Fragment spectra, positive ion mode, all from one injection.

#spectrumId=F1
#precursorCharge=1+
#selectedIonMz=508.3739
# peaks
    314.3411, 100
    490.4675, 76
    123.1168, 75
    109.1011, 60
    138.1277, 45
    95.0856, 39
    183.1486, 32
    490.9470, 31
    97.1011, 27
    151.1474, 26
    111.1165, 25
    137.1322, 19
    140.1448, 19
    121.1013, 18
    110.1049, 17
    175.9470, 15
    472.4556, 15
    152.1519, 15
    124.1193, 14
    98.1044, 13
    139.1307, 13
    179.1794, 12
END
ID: Low-mass fragments fit 151.1474 C11H19+, 138.1277 C9H16N+, 137.1322 C10H17+, 123.1168 C9H15+, 121.1013 C9H13+, 111.1165 C8H15+, 109.1011 C8H13+, 97.1011 C7H13+, 95.0856 C7H11+. No confident formula. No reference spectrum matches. Retention 41.8 min.

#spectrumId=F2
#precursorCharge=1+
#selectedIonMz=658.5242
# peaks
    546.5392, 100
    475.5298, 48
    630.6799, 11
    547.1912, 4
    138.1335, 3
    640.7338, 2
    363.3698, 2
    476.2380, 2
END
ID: Reads as inorganic or metal-containing ion. A better scan would help confirm this. (p = 0.77). Retention 41.9 min.

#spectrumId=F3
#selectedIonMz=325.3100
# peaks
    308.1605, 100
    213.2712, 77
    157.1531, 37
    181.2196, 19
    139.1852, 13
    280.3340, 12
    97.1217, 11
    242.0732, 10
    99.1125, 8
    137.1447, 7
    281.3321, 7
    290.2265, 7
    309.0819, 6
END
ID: Ion formula C21H41O2+; adduct and structure open. A better scan would help confirm this. Much of the strong signal is not assigned to this ion. Retention 41.7 min.

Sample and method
Organism: Homo sapiens
Mass spectrometer: LTQ Orbitrap Velos
This injection: method: lipidomics LC-MS/MS positive mode, HSS T3 column, LTQ Orbitrap Velos; treatment: mock infection; material: primary human airway epithelial cells; time: 12 h
Title: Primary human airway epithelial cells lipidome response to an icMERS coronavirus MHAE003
